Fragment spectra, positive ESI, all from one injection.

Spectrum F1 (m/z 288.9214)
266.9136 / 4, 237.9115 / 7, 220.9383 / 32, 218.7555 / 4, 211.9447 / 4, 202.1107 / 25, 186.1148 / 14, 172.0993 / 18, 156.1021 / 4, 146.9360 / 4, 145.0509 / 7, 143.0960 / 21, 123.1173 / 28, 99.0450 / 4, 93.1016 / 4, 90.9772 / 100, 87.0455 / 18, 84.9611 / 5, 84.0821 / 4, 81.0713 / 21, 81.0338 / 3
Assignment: Likely inorganic or metal-containing ion. A better scan would help confirm this. Eluted at 177 s.

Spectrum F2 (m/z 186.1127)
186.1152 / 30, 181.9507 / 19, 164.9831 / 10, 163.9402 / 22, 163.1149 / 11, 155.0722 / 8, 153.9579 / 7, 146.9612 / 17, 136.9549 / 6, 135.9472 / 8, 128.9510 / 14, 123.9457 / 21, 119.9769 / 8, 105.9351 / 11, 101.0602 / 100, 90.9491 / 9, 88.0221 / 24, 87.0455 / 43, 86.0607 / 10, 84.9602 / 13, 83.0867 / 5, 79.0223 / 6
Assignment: Best ion formula, uncertain: C9H16NO3+. Eluted at 185 s.

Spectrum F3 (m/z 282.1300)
261.0450 / 7, 201.1348 / 7, 200.1285 / 53 C10H18NO3+ (C2H3NaO2 lost), 186.1153 / 100, 159.9685 / 5, 133.0871 / 6 C6H13O3+ (C6H8NNaO2 lost), 123.1175 / 6 C9H15+ (C3H6NNaO5 lost), 101.0602 / 80 C5H9O2+ (C7H12NNaO3 lost), 95.0871 / 6, 89.0606 / 12 C4H9O2+ (C8H12NNaO3 lost), 87.0453 / 21 C4H7O2+ (C8H14NNaO3 lost), 85.0657 / 5 C5H9O+ (C7H12NNaO4 lost)
Assignment: Best ion formula, uncertain: C12H21NNaO5+. This ion alone may not settle the call. Eluted at 178 s.

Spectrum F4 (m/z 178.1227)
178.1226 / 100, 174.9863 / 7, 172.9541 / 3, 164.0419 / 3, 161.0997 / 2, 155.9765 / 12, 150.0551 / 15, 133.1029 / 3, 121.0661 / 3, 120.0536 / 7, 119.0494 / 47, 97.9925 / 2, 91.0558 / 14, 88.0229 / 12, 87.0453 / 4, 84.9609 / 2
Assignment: Best ion formula, uncertain: C11H16NO+. The call may need more than this one scan. Eluted at 178 s.

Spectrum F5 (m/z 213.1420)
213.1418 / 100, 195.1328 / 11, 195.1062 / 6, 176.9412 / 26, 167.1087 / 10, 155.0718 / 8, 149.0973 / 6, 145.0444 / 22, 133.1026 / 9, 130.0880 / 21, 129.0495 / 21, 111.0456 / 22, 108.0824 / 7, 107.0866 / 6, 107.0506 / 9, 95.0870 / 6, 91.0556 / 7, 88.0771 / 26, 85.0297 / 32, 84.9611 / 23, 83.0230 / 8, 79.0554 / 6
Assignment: Precursor loses H2O to 195.1328. By mass alone: 107.0866 C8H11+. Eluted at 189 s.

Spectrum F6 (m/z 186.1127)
186.1153 / 33 C9H16NO3+ precursor, 181.9534 / 12, 164.9856 / 6, 163.9401 / 20, 163.1148 / 7, 155.0723 / 5, 153.9577 / 4, 146.9632 / 10, 136.9550 / 4, 128.9510 / 8, 123.9456 / 13, 119.9767 / 4, 105.9351 / 8, 102.0635 / 7, 101.0601 / 100 C5H9O2+ (C4H7NO lost), 93.0380 / 3, 90.9482 / 6, 88.0220 / 13, 87.0446 / 30 C4H7O2+ (C5H9NO lost), 86.0615 / 6, 84.9611 / 5, 83.0867 / 3
Assignment: Best ion formula, uncertain: C9H16NO3+. Eluted at 180 s.

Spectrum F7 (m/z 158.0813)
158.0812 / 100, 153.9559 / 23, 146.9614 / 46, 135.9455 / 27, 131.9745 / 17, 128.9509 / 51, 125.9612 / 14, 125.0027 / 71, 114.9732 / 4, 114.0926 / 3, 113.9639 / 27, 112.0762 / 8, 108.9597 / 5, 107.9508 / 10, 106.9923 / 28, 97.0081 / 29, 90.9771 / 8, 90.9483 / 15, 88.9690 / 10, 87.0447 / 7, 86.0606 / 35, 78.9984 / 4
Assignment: Composition C7H12NO3+; not identified further. This ion alone may not settle the call. Much of the strong signal is not assigned to this ion. Eluted at 186 s.

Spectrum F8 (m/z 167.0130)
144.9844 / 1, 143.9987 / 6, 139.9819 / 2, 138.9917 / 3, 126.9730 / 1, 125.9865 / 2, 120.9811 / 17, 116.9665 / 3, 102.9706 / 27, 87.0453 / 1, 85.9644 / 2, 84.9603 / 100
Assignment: Likely inorganic or metal-containing ion. Eluted at 177 s.

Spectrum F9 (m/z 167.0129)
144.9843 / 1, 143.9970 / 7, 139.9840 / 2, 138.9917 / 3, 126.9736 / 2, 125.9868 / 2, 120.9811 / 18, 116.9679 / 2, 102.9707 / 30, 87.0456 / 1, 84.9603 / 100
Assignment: Likely inorganic or metal-containing ion. Eluted at 188 s.

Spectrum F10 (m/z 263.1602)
222.9444 / 1, 219.1754 / 1, 218.1054 / 4, 214.8369 / 1, 173.1017 / 2, 173.0820 / 1, 172.0969 / 19 C8H14NO3+ (C3H9NO2 lost), 159.0849 / 8, 158.0812 / 100 C7H12NO3+ (C4H11NO2 lost), 113.0611 / 2, 87.0455 / 13, 86.0616 / 5
Assignment: Best ion formula, uncertain: C11H23N2O5+. Eluted at 186 s.
Candidates, with the chance of each: 0.06 NCCOCCOCCNC(=O)CCCC(=O)O as [M+H]+ | 0.06 2-(butanoylamino)-5-ethoxy-5-oxopentanoic acid, CCCC(=O)NC(CCC(=O)OCC)C(=O)O as [M+NH4]+ | 0.88 something else

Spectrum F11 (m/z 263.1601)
218.1054 / 6, 202.1126 / 1, 172.0966 / 21 C8H14NO3+ (C3H9NO2 lost), 159.0847 / 10, 158.0812 / 100 C7H12NO3+ (C4H11NO2 lost), 153.9525 / 1, 92.0999 / 1, 87.0445 / 17 C4H7O2+ (C7H16N2O3 lost), 86.0614 / 7, 86.0568 / 2
Assignment: Best ion formula, uncertain: C11H23N2O5+. Eluted at 181 s.
Candidates, with the chance of each: 0.06 NCCOCCOCCNC(=O)CCCC(=O)O as [M+H]+ | 0.06 2-(butanoylamino)-5-ethoxy-5-oxopentanoic acid, CCCC(=O)NC(CCC(=O)OCC)C(=O)O as [M+NH4]+ | 0.88 something else

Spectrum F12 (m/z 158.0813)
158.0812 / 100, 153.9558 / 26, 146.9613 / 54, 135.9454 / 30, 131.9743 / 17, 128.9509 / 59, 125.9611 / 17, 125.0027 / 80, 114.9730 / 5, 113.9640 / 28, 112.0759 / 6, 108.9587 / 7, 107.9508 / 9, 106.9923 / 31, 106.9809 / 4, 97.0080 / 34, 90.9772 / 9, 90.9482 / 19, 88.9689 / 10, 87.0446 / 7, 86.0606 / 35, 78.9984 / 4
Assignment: Composition C7H12NO3+; not identified further. This ion alone may not settle the call. Much of the strong signal is not assigned to this ion. Eluted at 181 s.

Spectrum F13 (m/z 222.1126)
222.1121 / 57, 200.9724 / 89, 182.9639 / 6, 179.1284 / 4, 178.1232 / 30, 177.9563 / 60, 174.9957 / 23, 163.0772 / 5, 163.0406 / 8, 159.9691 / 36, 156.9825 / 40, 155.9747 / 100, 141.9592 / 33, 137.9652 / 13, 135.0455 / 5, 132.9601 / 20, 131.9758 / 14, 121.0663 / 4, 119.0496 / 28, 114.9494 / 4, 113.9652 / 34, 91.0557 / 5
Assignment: Best ion formula, uncertain: C12H16NO3+. The call may need more than this one scan. Much of the strong signal is not assigned to this ion. Eluted at 179 s.

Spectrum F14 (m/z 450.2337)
435.2211 / 6, 434.2079 / 28, 433.2057 / 86, 389.1868 / 6, 217.1107 / 21 C13H15NO2+•, 173.0834 / 20 C11H11NO+•, 156.0756 / 4, 155.0703 / 100 C8H11O3+, 127.0771 / 4, 111.0454 / 15 C6H7O2+
Assignment: Best ion formula, uncertain: C20H36NO10+. Class: Carboxylic acids and derivatives. A better scan would help confirm this. Eluted at 183 s.

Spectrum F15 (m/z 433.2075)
433.2063 / 39 C20H33O10+ precursor, 402.7255 / 1, 390.1909 / 1, 389.1810 / 10 C18H29O9+ (C2H4O lost), 345.1595 / 2, 261.1348 / 1, 218.1133 / 2, 217.1105 / 15, 199.0988 / 1, 173.0808 / 23 C8H13O4+, 156.0739 / 11, 155.0703 / 100 C8H11O3+, 129.0562 / 4, 127.0763 / 3, 123.1185 / 1, 113.0611 / 1, 111.0443 / 15 C6H7O2+, 101.0611 / 1, 99.0451 / 1, 89.0609 / 2, 87.0451 / 2, 83.0498 / 8 C5H7O+
Assignment: Tentatively 1,4,7,14,17,20-hexaoxacyclohexacosane-8,13,21,26-tetrone, O=C1CCCCC(=O)OCCOCCOC(=O)CCCCC(=O)OCCOCCO1 (C20H32O10, [M+H]+). Class: Carboxylic acids and derivatives. Eluted at 187 s.
Candidates for C20H32O10 [M+H]+, with the chance of each: 0.67 1,4,7,14,17,20-hexaoxacyclohexacosane-8,13,21,26-tetrone, O=C1CCCCC(=O)OCCOCCOC(=O)CCCCC(=O)OCCOCCO1 | 0.33 something else

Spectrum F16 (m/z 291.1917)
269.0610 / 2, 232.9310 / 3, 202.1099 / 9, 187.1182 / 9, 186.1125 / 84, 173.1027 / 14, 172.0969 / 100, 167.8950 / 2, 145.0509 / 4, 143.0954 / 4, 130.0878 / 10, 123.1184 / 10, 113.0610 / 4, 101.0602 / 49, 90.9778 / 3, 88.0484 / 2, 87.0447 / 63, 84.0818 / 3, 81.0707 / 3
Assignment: Candidate ion formulas, none certain: C13H27N2O5+ 0.62. The first would be C13H26N2O5 as [M+H]+. Under C13H27N2O5+: peaks explained: 186.1125 C9H16NO3+, 172.0969 C8H14NO3+, 101.0602 C5H9O2+, 87.0447 C4H7O2+. Eluted at 187 s.

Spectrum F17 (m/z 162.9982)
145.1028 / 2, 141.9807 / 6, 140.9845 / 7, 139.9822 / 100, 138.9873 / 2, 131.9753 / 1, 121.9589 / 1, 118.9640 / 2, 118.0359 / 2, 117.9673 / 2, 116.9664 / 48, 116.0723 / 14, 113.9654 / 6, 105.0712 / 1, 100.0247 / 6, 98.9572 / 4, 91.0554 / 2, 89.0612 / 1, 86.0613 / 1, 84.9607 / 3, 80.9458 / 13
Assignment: Likely inorganic or metal-containing ion. Eluted at 185 s.

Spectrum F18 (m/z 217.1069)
217.1063 / 27 C9H14N4NaO+ precursor, 194.9468 / 3, 174.0871 / 1, 173.0811 / 16 C7H10N4Na+ (C2H4O lost), 172.9539 / 1, 172.0993 / 14, 159.0844 / 6, 158.0813 / 100 C8H11N2Na+•, 157.0285 / 7, 156.0751 / 1, 155.0703 / 28, 144.1038 / 1, 130.0879 / 3, 129.0562 / 4, 127.0769 / 1, 112.0772 / 5, 111.0445 / 14, 101.0602 / 9, 88.0485 / 1, 87.0446 / 51, 86.0606 / 16 C4H8NO+ (C5H6N3Na lost), 83.0505 / 4
Assignment: Best ion formula, uncertain: C9H14N4NaO+. The call may need more than this one scan. Eluted at 188 s.
Candidates for C9H14N4O [M+Na]+, with the chance of each: 0.42 Azimexon, CC(C)(N1CC1C#N)N1CC1C(N)=O | 0.58 something else

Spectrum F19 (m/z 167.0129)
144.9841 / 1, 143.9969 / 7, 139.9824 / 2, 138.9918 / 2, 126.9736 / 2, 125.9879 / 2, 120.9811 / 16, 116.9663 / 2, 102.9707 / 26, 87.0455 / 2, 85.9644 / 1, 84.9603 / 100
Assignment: Likely inorganic or metal-containing ion. Eluted at 183 s.

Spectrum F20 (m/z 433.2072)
433.2072 / 29 C20H33O10+ precursor, 389.1796 / 9, 261.1351 / 1, 220.9363 / 1, 217.1068 / 14 C10H17O5+, 202.1103 / 2, 199.0987 / 2, 174.0864 / 1, 173.0808 / 23 C8H13O4+, 156.0737 / 13, 155.0702 / 100 C8H11O3+, 129.0565 / 4, 127.0769 / 4, 111.0444 / 14 C6H7O2+, 101.0610 / 2, 90.9779 / 1, 87.0452 / 2, 83.0498 / 8 C5H7O+
Assignment: Tentatively 1,4,7,14,17,20-hexaoxacyclohexacosane-8,13,21,26-tetrone, O=C1CCCCC(=O)OCCOCCOC(=O)CCCCC(=O)OCCOCCO1 (C20H32O10, [M+H]+). Class: Carboxylic acids and derivatives. Eluted at 181 s.
Candidates for C20H32O10 [M+H]+, with the chance of each: 0.67 1,4,7,14,17,20-hexaoxacyclohexacosane-8,13,21,26-tetrone, O=C1CCCCC(=O)OCCOCCOC(=O)CCCCC(=O)OCCOCCO1 | 0.33 something else

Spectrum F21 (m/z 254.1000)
254.0997 / 16 C10H17NNaO5+ precursor, 250.9427 / 6, 232.9283 / 10, 222.9473 / 2, 213.9251 / 2, 204.9357 / 4, 194.0821 / 5 C10H12NO3+ (H5NaO2 lost), 187.1183 / 2, 186.1154 / 18, 176.9408 / 4, 173.1029 / 9, 172.0968 / 100 C8H14NO3+ (C2H3NaO2 lost), 158.0829 / 2, 109.1024 / 1, 101.0602 / 12 C5H9O2+ (C5H8NNaO3 lost), 89.0608 / 1, 88.0487 / 2, 87.0446 / 52 C4H7O2+ (C6H10NNaO3 lost), 86.0613 / 5 C4H8NO+ (C6H9NaO4 lost), 84.9609 / 2
Assignment: C10H17NNaO5+; most likely C10H17NO5 as [M+Na]+. No structure assigned. Class: Carboxylic acids and derivatives. This ion alone may not settle the call. Eluted at 179 s.

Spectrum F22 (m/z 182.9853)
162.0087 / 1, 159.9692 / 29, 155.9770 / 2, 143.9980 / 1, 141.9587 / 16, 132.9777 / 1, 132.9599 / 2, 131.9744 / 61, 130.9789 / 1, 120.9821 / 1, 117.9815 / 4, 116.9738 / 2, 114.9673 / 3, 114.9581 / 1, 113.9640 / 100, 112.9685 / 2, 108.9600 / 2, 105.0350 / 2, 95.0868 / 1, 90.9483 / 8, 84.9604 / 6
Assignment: Likely inorganic or metal-containing ion. Eluted at 186 s.

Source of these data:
Species: Zea mays
Mass spectrometer: Q-Exactive
Sample: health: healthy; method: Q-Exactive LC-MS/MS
Data set: 3D-Maize I
